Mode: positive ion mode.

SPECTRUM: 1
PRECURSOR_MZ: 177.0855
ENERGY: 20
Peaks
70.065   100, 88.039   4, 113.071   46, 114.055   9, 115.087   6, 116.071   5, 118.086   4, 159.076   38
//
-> Tentatively 2-amino-5-(carboxyamino)pentanoic acid, NC(CCCNC(=O)O)C(=O)O (C6H12N2O4, [M+H]+). Class: Carboxylic acids and derivatives. Retention time: 641 s.
Structure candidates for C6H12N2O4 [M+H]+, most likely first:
- 2-amino-5-(carboxyamino)pentanoic acid, NC(CCCNC(=O)O)C(=O)O: 63%
- [3-(carboxyamino)-2-methylpropyl]carbamic acid, CC(CNC(=O)O)CNC(=O)O: 3%
- none of these: 34%
Annotated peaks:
- 70.065 C4H8N+
- 88.039 C3H6NO2+ loss of C3H7NO2
- 113.071 C5H9N2O+ loss of CH2O2 + H2O
- 114.055 C5H8NO2+ loss of CH5NO2
- 115.087 C5H11N2O+ loss of CH2O3
- 116.071 C5H10NO2+ loss of CH3NO2
- 118.086 C5H12NO2+ loss of CHNO2
- 159.076 C6H11N2O3+ loss of H2O

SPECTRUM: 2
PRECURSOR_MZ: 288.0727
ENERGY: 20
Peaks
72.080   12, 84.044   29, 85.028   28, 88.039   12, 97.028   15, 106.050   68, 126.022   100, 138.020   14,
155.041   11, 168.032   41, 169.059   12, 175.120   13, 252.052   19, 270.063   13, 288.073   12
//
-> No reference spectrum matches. Candidate ion formulas, none certain: C8H20NO6P2+ 0.22; C8H18NO8S+ 0.11. Losses from the precursor: H2O to 270.063, 2 H2O to 252.052, C6H10O5 to 126.022. Small ions: 88.039 C3H6NO2+, 72.080 C4H10N+. Retention time: 641 s.

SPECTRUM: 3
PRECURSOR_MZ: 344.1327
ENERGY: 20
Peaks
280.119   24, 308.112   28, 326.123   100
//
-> Ion C15H22NO8+, likely [M+H]+ of C15H21NO8; structure open. Retention time: 642 s.
Structure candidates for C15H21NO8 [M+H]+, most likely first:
- N-Fructosyl tyrosine, O=C(O)C(Cc1ccc(O)cc1)NCC1(O)OC(CO)C(O)C1O: 9%
- N-(1-deoxy-fructopyranos-1-yl)-tyrosine betaine, O=C(O)C(Cc1ccc(O)cc1)NCC1(O)OCC(O)C(O)C1O: 8%
- none of these: 83%
Annotated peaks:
- 280.119 C14H18NO5+ loss of CH2O2 + H2O
- 308.112 C15H18NO6+ loss of 2 H2O
- 326.123 C15H20NO7+ loss of H2O

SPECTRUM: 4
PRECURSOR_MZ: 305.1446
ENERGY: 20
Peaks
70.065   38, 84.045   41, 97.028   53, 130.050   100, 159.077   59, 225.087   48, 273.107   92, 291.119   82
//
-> Ion C11H21N4O6+, likely [M+H]+ of C11H20N4O6; structure open. Retention time: 644 s.
Structure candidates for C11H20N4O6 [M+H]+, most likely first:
- gamma-glutamylcitrulline, NC(=O)NCCCC(NC(=O)CCC(N)C(=O)O)C(=O)O: 44%
- NC(=O)CCC(NC(CCCNC(N)=O)C(=O)O)C(=O)O (in silico): 4%
- none of these: 52%
Annotated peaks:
- 70.065 C4H8N+
- 84.045 C4H6NO+
- 97.028 C5H5O2+
- 130.050 C5H8NO3+
- 159.077 C6H11N2O3+
- 225.087 C10H13N2O4+ loss of CH8N2O2

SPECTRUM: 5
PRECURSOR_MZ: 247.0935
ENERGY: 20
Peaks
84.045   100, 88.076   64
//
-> Tentatively succinylglutamine, NC(=O)CCC(NC(=O)CCC(=O)O)C(=O)O (C9H14N2O6, [M+H]+). Class: Carboxylic acids and derivatives. This scan alone may not settle the call. Retention time: 645 s.
Structure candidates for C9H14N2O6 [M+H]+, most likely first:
- succinylglutamine, NC(=O)CCC(NC(=O)CCC(=O)O)C(=O)O: 56%
- none of these: 44%
Annotated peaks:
- 84.045 C4H6NO+
- 88.076 C4H10NO+

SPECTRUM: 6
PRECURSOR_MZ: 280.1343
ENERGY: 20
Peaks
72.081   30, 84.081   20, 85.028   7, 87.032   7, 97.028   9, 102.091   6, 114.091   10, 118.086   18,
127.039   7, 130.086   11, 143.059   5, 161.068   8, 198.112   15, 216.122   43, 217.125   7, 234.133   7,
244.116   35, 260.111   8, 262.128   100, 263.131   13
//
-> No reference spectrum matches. No confident formula. Small ions: 118.086 C5H12NO2+, 84.081 C5H10N+, 72.081 C4H10N+. Possible markers: 84.081 (lysine or pipecolate immonium). Retention time: 647 s.

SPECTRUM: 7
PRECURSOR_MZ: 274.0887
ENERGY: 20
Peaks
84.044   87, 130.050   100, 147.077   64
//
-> Tentative composition C9H17NNaO7+. This ion alone may not settle the call. Retention time: 650 s.
Annotated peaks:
- 84.044 C4H6NO+
- 130.050 C5H8NO3+
- 147.077 C8H12NaO+

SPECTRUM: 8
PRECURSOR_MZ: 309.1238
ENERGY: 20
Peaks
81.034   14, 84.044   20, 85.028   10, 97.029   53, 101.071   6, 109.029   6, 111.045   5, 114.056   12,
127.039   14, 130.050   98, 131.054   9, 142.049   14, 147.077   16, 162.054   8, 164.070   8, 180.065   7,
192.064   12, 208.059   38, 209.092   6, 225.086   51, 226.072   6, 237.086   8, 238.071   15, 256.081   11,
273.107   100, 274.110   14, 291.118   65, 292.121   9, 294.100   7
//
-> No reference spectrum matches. No confident formula. Small ions: 114.056 C5H8NO2+, 101.071 C4H9N2O+. Retention time: 650 s.

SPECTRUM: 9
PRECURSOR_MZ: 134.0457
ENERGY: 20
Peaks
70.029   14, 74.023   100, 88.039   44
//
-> Best structure, with high confidence: Aspartic acid, NC(CC(=O)O)C(=O)O (C4H7NO4, [M+H]+). Class: Carboxylic acids and derivatives. Retention time: 651 s.
Structure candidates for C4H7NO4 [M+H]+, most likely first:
- Aspartic acid, NC(CC(=O)O)C(=O)O: 93%
- none of these: 7%
Annotated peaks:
- 70.029 C3H4NO+ loss of CH2O2 + H2O
- 74.023 C2H4NO2+ loss of C2H4O2
- 88.039 C3H6NO2+ loss of CH2O2

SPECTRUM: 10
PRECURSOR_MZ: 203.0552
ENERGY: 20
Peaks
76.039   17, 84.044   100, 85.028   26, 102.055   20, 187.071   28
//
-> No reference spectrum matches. Candidate ion formulas, none certain: C9H7N4O2+ 0.61. Top candidate: [M+H]+ of C9H6N4O2. Retention time: 652 s.

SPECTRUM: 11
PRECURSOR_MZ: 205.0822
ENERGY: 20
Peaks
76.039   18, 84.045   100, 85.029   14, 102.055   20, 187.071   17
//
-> [M+H]+ of C7H12N2O5; a weak lead is NC(CCC(=O)O)C(=O)NCC(=O)O or something close to it. Class: Carboxylic acids and derivatives. Retention time: 652 s.
Structure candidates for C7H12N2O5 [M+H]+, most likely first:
- NC(CCC(=O)O)C(=O)NCC(=O)O: 62%
- 5-amino-2-(aminomethyl)-2-hydroxy-1,3-dioxocane-4,8-dione, NCC1(O)OC(=O)CCC(N)C(=O)O1: 3%
- none of these: 35%
Annotated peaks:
- 76.039 C2H6NO2+
- 84.045 C4H6NO+
- 85.029 C4H5O2+
- 102.055 C4H8NO2+
- 187.071 C7H11N2O4+ loss of H2O

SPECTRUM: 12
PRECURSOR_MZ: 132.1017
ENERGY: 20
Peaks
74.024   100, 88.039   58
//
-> Ion C6H14NO2+, likely [M+H]+ of C6H13NO2; structure open. Retention time: 653 s.
Annotated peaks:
- 74.024 C2H4NO2+ loss of C4H10
- 88.039 C3H6NO2+ loss of C3H8

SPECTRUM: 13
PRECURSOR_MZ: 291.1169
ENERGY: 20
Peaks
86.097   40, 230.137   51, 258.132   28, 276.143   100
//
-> Tentative composition C11H19N2O7+. This ion alone may not settle the call. Much of the strong signal is not assigned to this ion. Retention time: 660 s.

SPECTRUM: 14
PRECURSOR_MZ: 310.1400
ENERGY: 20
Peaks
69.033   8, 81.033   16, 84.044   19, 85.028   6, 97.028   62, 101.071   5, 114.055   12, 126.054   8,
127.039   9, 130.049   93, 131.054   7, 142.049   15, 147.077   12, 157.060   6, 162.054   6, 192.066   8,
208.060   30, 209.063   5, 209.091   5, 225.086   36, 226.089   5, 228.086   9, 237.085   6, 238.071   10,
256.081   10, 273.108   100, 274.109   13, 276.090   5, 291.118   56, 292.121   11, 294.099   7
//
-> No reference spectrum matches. Candidate ion formulas, none certain: C14H20N3O5+ 0.26. Small ions: 101.071 C4H9N2O+. Retention time: 662 s.

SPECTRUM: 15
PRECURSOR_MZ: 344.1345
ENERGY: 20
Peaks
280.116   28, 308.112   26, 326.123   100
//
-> Ion C15H22NO8+, likely [M+H]+ of C15H21NO8; structure open. Retention time: 663 s.
Structure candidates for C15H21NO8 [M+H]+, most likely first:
- N-Fructosyl tyrosine, O=C(O)C(Cc1ccc(O)cc1)NCC1(O)OC(CO)C(O)C1O: 9%
- N-(1-deoxy-fructopyranos-1-yl)-tyrosine betaine, O=C(O)C(Cc1ccc(O)cc1)NCC1(O)OCC(O)C(O)C1O: 8%
- none of these: 83%
Annotated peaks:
- 308.112 C15H18NO6+ loss of 2 H2O
- 326.123 C15H20NO7+ loss of H2O

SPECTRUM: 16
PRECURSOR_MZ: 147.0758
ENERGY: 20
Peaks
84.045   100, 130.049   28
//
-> Ion C5H11N2O3+, likely [M+H]+ of C5H10N2O3; structure open. Retention time: 663 s.
Structure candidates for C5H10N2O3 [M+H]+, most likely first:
- Glutamine, NC(=O)CCC(N)C(=O)O: 44%
- none of these: 56%
Annotated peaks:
- 84.045 C4H6NO+ loss of CH5NO2
- 130.049 C5H8NO3+ loss of NH3

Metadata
Source: Homo sapiens
Instrument: Bruker Impact II QqTOF
Preparation in this study: Serum extracted with methanol and methyl tert-butyl ether, polar phase reconstituted in acetonitrile/water; HILIC (SeQuant ZIC-pHILIC) LC-MS/MS on Bruker Impact II QqTOF, data-dependent acquisition, positive mode.
Material: serum
Method: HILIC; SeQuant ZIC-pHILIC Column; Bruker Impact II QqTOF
Clinical group: compensated NAFLD-related cirrhosis
This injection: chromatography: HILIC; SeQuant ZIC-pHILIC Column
Study: Cirrhosis-related metabolomics study
Accession: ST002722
